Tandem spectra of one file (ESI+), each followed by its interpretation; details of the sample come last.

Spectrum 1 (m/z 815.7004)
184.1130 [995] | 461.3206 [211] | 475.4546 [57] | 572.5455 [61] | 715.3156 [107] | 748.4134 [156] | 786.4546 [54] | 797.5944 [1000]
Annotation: Ion formula probably C47H96N2O6P+. Some main peaks are unassigned, so the spectrum may be mixed. Elutes at 379 s.

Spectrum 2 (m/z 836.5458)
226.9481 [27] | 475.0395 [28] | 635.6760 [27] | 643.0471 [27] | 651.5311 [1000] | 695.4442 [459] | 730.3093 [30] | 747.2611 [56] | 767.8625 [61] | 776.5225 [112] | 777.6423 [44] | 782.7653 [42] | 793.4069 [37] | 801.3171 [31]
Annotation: Ion formula probably C46H79NO10P+. Elutes at 503 s.

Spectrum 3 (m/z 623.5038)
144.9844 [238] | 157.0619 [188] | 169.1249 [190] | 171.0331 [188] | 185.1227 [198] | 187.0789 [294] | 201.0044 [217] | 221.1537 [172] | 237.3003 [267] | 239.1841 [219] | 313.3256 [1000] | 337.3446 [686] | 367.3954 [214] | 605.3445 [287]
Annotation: Ion formula probably C41H67O4+. This scan alone may not settle the call. Some main peaks are unassigned, so the spectrum may be mixed. Elutes at 552 s.

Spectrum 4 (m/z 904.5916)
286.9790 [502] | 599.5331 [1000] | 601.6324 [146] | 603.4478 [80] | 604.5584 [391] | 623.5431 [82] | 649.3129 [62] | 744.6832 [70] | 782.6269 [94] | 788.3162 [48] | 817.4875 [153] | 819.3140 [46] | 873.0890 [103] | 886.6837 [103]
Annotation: Ion formula probably C47H87NO13P+. Estimated probability 0.51. Elutes at 583 s.
Peak assignments: 286.9790: C6H8O11P+; 601.6324: C42H81O+; 817.4875: C42H74O13P+ (loss of C5H13N)

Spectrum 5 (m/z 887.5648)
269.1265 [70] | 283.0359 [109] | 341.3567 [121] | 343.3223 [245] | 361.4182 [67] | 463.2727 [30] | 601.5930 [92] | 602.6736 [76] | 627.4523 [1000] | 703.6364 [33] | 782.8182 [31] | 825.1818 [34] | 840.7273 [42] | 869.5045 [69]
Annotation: A weak lead: PI 38:4, C47H83O13P, [M+H]+. This scan alone may not settle the call. Estimated probability 0.68. Elutes at 600 s.
Peak assignments: 283.0359: C12H12O6P+; 343.3223: C21H43O3+; 601.5930: C41H77O2+; 627.4523: C35H63O9+

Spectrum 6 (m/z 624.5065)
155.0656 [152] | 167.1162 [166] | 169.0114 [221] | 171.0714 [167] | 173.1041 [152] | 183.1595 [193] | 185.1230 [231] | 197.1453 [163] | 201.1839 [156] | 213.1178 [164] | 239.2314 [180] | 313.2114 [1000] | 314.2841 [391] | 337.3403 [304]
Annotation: Ion formula probably C41H67O4+. The selected precursor is its M+1 isotope peak. Elutes at 614 s.

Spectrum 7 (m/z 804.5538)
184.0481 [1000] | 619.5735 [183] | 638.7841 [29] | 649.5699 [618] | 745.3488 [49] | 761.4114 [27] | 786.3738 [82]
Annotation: Ion formula probably C46H79NO8P+. This scan alone may not settle the call. Estimated probability 0.73. Elutes at 636 s.

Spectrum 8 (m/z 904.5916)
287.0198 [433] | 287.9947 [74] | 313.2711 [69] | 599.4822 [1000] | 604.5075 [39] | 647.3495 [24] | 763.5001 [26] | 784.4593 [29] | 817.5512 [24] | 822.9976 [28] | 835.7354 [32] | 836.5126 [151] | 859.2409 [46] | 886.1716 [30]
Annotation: Likely the lipid PI 38:4 (C47H83O13P, [M+NH4]+). Estimated probability 0.74. Elutes at 648 s.
Peak assignments: 287.9947: C2H11NO13P+; 313.2711: C19H37O3+

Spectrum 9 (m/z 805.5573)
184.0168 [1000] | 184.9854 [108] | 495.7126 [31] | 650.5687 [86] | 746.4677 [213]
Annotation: A weak lead: PC 38:7, C46H78NO8P, [M+H]+. The selected precursor is its M+1 isotope peak. Estimated probability 0.54. Elutes at 698 s.

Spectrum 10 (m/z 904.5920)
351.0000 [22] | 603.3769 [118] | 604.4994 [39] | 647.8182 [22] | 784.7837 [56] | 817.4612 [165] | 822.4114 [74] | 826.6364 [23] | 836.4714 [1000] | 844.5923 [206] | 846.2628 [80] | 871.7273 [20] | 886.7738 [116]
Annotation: Ion formula probably C47H87NO13P+. Some main peaks are unassigned, so the spectrum may be mixed. Elutes at 716 s.

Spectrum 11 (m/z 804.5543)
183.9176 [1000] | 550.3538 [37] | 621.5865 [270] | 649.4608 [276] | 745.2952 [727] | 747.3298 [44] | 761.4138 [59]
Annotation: Ion formula probably C46H79NO8P+. Some main peaks are unassigned, so the spectrum may be mixed. Elutes at 717 s.

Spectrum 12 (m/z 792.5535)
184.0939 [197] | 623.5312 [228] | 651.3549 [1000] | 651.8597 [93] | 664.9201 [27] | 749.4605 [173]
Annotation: Ion formula probably C45H79NO8P+. This scan alone may not settle the call. Some main peaks are unassigned, so the spectrum may be mixed. Elutes at 752 s.

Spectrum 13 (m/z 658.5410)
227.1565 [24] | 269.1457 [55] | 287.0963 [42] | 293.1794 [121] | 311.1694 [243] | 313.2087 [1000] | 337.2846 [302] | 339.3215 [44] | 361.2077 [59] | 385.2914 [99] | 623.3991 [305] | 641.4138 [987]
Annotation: Ion formula probably C39H73NNaO5+. This ion alone may not settle the call. Some main peaks are unassigned, so the spectrum may be mixed. Elutes at 840 s.

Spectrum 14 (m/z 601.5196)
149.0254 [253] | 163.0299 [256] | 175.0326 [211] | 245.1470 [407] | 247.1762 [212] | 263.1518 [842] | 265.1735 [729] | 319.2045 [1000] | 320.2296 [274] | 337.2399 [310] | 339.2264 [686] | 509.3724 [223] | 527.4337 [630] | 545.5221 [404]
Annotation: Ion formula probably C39H69O4+. This scan alone may not settle the call. Some main peaks are unassigned, so the spectrum may be mixed. Elutes at 868 s.

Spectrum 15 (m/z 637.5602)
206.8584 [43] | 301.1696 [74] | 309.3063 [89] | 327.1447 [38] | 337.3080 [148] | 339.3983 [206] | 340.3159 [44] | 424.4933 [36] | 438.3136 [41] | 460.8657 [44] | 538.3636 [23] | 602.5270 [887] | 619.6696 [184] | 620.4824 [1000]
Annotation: Ion formula probably C39H74NO5+. The selected precursor is its M+1 isotope peak. Estimated probability 0.54. Elutes at 880 s.

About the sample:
Sample origin: Mus musculus
Instrument: LTQ-FT Thermo Scientific
This injection: genotype: wild type; treatment: fasted, normal chow diet; method: TG positive mode LC-MS, LTQ ion trap; material: hepatocyte lipid droplets
Project: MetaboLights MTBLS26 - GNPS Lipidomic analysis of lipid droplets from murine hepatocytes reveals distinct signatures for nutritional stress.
Tags: murine
